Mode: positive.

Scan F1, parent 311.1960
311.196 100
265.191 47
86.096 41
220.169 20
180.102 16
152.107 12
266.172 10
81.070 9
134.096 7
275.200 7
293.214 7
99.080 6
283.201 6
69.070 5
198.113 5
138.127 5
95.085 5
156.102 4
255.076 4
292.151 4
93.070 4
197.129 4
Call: Ion formula probably C16H27N2O4+. A better scan would help confirm this. (p = 0.80). Retention time: 4.4 min.
Peaks:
- 311.196 precursor
- 283.201 C15H27N2O3+
- 265.191 C15H25N2O2+
- 220.169 C14H22NO+
- 198.113 C10H16NO3+
- 197.129 C10H17N2O2+
- 180.102 C10H14NO2+
- 156.102 C8H14NO2+
- 152.107 C9H14NO+
- 138.127 C9H16N+
- 134.096 C9H12N+
- 99.080 C6H11O+
- 95.085 C7H11+
- 93.070 C7H9+
- 86.096 C5H12N+
- 81.070 C6H9+
- 69.070 C5H9+

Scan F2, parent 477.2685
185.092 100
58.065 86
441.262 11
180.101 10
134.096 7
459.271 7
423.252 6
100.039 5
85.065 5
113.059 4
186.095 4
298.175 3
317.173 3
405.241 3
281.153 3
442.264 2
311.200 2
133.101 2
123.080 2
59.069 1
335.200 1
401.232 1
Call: Low-mass fragments fit 134.096 C9H12N+, 100.039 C4H6NO2+, 58.065 C3H8N+. Retention time: 4.3 min.

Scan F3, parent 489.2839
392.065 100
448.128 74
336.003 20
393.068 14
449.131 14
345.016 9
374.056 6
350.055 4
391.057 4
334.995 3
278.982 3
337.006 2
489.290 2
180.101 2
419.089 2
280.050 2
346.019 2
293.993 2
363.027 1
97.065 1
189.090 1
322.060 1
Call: Ion formula probably C28H41O7+. A better scan would help confirm this. Much of the strong signal is not assigned to this ion. Retention time: 4.4 min.

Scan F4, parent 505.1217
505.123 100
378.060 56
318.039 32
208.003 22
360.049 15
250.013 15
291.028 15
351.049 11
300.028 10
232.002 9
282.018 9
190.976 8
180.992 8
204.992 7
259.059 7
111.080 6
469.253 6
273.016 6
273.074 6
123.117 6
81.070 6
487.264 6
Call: Low-mass fragments fit 123.117 C9H15+, 111.080 C7H11O+, 81.070 C6H9+. Formula candidates: C18H25N4O11S+ (92% of fragment height). Retention time: 4.5 min.

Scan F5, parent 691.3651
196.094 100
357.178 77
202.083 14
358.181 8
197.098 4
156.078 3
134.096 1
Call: Ion formula probably C36H52N4NaO8+. Likely class: Carboxylic acids and derivatives. (p = 0.67). Retention time: 4.4 min.
Peaks:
- 202.083 C10H13NNaO2+
- 196.094 C8H15NNaO3+

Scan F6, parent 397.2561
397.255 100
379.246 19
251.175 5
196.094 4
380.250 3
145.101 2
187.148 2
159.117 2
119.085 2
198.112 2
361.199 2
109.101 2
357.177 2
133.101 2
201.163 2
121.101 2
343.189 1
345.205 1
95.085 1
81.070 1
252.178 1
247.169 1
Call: Likely formula C20H38O6 ([M+Na]+, ion C20H38NaO6+). Likely class: Prenol lipids. (p = 0.84). Retention time: 4.4 min.
Peaks:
- 397.255 precursor
- 379.246 C20H36NaO5+
- 201.163 C15H21+
- 187.148 C14H19+
- 159.117 C12H15+
- 145.101 C11H13+
- 133.101 C10H13+
- 119.085 C9H11+
- 109.101 C8H13+
- 95.085 C7H11+
- 81.070 C6H9+

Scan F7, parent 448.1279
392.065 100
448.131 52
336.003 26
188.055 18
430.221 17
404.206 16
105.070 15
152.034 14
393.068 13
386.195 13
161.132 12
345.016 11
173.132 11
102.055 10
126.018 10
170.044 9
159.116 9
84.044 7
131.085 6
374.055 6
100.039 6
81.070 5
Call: Losses from the precursor: C4H8 to 392.065. Low-mass fragments fit 173.132 C13H17+, 161.132 C12H17+, 159.116 C12H15+, 131.085 C10H11+, 126.018 C5H4NO3+, 105.070 C8H9+, 102.055 C4H8NO2+, 100.039 C4H6NO2+, 84.044 C4H6NO+. Formula candidates: C18H28NO8P2+ (80% of fragment height). Retention time: 4.3 min.

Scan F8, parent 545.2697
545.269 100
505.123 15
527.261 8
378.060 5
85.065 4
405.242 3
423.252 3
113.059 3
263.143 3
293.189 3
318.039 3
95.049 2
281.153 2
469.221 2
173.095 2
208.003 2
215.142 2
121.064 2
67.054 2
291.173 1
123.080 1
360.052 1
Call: Likely formula C28H42O9 ([M+Na]+, ion C28H42NaO9+). (p = 0.93). Retention time: 4.5 min.
Peaks:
- 545.269 precursor
- 527.261 C28H40NaO8+
- 423.252 C27H35O4+
- 405.242 C27H33O3+
- 293.189 C21H25O+
- 291.173 C21H23O+
- 281.153 C19H21O2+
- 263.143 C19H19O+
- 215.142 C15H19O+
- 173.095 C12H13O+
- 123.080 C8H11O+
- 121.064 C8H9O+
- 113.059 C6H9O2+
- 95.049 C6H7O+
- 85.065 C5H9O+
- 67.054 C5H7+

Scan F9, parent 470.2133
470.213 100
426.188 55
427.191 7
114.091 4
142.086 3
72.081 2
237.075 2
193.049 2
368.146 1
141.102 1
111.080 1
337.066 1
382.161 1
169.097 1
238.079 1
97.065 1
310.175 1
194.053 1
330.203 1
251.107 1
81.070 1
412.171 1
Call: Likely formula C24H33NO7 ([M+Na]+, ion C24H33NNaO7+). (p = 0.78). Retention time: 4.3 min.
Peaks:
- 470.213 precursor
- 426.188 C22H29NNaO6+
- 142.086 C7H12NO2+
- 114.091 C6H12NO+

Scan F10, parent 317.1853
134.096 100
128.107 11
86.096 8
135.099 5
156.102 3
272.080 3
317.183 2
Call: Ion formula probably C18H25N2O3+. Likely class: Carboxylic acids and derivatives. (p = 0.89). Retention time: 4.4 min.
Peaks:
- 317.183 precursor
- 134.096 C9H12N+
- 128.107 C7H14NO+
- 86.096 C5H12N+
Chance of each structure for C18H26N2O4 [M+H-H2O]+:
- Simplicilliumtide H, CCC(C)C(NC(C)=O)C(=O)N(C)C(Cc1ccccc1)C(=O)O 0.34
- CC(=O)NC(CC(C)C)C(=O)N(C)C(Cc1ccccc1)C(=O)O (in silico) 0.06
- something else 0.60

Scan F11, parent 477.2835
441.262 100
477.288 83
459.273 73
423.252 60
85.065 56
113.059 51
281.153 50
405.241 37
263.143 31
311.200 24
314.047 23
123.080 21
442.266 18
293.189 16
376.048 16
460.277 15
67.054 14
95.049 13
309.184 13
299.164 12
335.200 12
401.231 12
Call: Losses from the precursor: H2O to 459.273, 2 H2O to 441.262, 3 H2O to 423.252. Low-mass fragments fit 123.080 C8H11O+, 113.059 C6H9O2+, 95.049 C6H7O+, 85.065 C5H9O+, 67.054 C5H7+. Retention time: 4.5 min.

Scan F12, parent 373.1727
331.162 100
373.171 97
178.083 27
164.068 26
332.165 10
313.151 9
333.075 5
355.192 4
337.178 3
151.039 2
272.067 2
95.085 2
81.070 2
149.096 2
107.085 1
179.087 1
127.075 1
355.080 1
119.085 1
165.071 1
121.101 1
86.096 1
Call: Ion formula probably C18H26N2NaO5+. (p = 0.58). Retention time: 4.4 min.
Peaks:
- 373.171 precursor
- 331.162 C16H24N2NaO4+
- 313.151 C16H22N2NaO3+
- 178.083 C8H13NNaO2+
- 164.068 C7H11NNaO2+
Chance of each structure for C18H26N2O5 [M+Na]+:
- COC(=O)C(Cc1ccc(O)cc1)NC(=O)C(CC(C)C)NC(C)=O 0.06
- COc1ccc(N(CCC(=O)NCC2CCCO2)C(C)=O)c(OC)c1 0.05
- COc1ccc(N(CCNC(=O)C2CCOCC2)C(C)=O)c(OC)c1 0.04
- something else 0.85

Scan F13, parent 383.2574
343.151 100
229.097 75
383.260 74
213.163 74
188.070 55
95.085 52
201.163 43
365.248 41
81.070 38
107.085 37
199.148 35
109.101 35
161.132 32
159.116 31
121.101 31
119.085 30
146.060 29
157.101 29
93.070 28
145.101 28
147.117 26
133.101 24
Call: Low-mass fragments fit 161.132 C12H17+, 159.116 C12H15+, 157.101 C12H13+, 147.117 C11H15+, 145.101 C11H13+, 133.101 C10H13+, 119.085 C9H11+, 109.101 C8H13+, 107.085 C8H11+, 95.085 C7H11+, 93.070 C7H9+, 81.070 C6H9+. Retention time: 4.4 min.

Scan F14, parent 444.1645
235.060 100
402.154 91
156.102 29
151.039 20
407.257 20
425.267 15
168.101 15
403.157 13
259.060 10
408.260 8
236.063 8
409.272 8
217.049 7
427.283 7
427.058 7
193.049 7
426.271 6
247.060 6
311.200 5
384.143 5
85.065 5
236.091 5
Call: Likely formula C23H25NO8 ([M+H]+, ion C23H26NO8+). (p = 0.85). Retention time: 4.5 min.
Peaks:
- 402.154 C21H24NO7+
- 384.143 C21H22NO6+
- 259.060 C14H11O5+
- 247.060 C13H11O5+
- 236.091 C12H14NO4+
- 235.060 C12H11O5+
- 217.049 C12H9O4+
- 193.049 C10H9O4+
- 168.101 C9H14NO2+
- 156.102 C8H14NO2+
- 151.039 C8H7O3+
- 85.065 C5H9O+

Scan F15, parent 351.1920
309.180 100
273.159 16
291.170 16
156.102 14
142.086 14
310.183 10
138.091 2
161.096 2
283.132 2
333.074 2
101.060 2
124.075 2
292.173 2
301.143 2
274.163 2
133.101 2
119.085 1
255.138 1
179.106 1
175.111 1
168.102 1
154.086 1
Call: Low-mass fragments fit 156.102 C8H14NO2+, 142.086 C7H12NO2+. Retention time: 4.4 min.

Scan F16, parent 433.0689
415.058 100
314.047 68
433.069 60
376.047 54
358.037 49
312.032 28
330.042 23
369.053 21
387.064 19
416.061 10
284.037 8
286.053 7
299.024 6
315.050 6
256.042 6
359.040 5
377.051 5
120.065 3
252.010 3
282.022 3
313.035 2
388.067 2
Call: Reads as iron adduct ion (FeC18H21N2O7+). (p = 0.57). Retention time: 4.5 min.

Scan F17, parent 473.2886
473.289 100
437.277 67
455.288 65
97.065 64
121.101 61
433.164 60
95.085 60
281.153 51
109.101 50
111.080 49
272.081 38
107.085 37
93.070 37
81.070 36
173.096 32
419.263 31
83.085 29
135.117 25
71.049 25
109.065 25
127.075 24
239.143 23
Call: Ion formula probably C28H41O6+. (p = 0.77). Retention time: 4.3 min.
Peaks:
- 473.289 precursor
- 281.153 C19H21O2+
- 239.143 C17H19O+
- 173.096 C12H13O+
- 135.117 C10H15+
- 127.075 C7H11O2+
- 111.080 C7H11O+
- 109.101 C8H13+
- 109.065 C7H9O+
- 107.085 C8H11+
- 97.065 C6H9O+
- 95.085 C7H11+
- 93.070 C7H9+
- 83.085 C6H11+
- 81.070 C6H9+
- 71.049 C4H7O+

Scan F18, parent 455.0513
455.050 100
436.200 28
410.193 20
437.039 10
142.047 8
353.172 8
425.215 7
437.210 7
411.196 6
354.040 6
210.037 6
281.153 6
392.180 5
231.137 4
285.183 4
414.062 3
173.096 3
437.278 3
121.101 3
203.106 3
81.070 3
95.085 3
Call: Ion formula probably C19H16N2NaO8S+. This ion alone may not settle the call. Retention time: 4.5 min.

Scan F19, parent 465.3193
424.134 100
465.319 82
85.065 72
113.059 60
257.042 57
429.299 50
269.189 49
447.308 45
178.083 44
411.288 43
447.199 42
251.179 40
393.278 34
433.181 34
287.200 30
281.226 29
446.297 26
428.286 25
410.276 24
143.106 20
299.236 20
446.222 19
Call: Likely formula C27H44O6 ([M+H]+, ion C27H45O6+). (p = 0.78). Retention time: 4.5 min.
Peaks:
- 465.319 precursor
- 447.308 C27H43O5+
- 429.299 C27H41O4+
- 411.288 C27H39O3+
- 393.278 C27H37O2+
- 299.236 C21H31O+
- 287.200 C19H27O2+
- 251.179 C19H23+
- 143.106 C8H15O2+
- 113.059 C6H9O2+
- 85.065 C5H9O+

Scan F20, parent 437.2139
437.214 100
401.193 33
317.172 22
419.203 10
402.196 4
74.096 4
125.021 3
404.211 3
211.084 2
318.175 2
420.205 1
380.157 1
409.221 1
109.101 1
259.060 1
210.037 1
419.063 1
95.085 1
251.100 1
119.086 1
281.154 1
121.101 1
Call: [M+Na]+ of C22H30N4O4; a weak lead is Tentoxin, CC(C)CC1NC(=O)C(C)N(C)C(=O)CNC(=O)C(=Cc2ccccc2)N(C)C1=O or something close to it. This ion alone may not settle the call. (p = 0.55). Retention time: 4.5 min.
Peaks:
- 437.214 precursor
- 419.203 C22H28N4NaO3+
- 409.221 C21H30N4NaO3+
- 380.157 C19H23N3NaO4+
- 317.172 C17H26NaO4+
- 211.084 C11H12N2NaO+
- 125.021 C4H6NaO3+
- 74.096 C4H12N+

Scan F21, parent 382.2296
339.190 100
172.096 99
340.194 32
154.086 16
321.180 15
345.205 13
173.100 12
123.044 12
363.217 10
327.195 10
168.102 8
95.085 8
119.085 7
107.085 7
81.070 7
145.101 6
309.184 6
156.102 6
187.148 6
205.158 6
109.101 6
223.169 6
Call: Composition C21H33O6+; not identified further. What was isolated is the M+1 isotope of that ion. Retention time: 4.4 min.

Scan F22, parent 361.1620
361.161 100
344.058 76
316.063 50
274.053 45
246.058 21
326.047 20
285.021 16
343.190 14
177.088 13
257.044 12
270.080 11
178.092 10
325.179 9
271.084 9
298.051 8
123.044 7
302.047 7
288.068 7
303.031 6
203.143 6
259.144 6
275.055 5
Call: Low-mass fragments fit 123.044 C7H7O2+. Retention time: 4.3 min.

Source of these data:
Sample origin: Alternaria
Instrument: Q Exactive
Preparation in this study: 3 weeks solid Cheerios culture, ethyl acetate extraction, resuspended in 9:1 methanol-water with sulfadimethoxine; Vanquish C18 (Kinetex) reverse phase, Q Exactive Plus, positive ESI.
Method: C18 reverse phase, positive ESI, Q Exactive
Extract: ethyl acetate
Material: fungal culture extract
Time: 3 weeks
Title: Chemical and Genetic Fungal Diversity
Tags: LCMS, ALTERNARIA
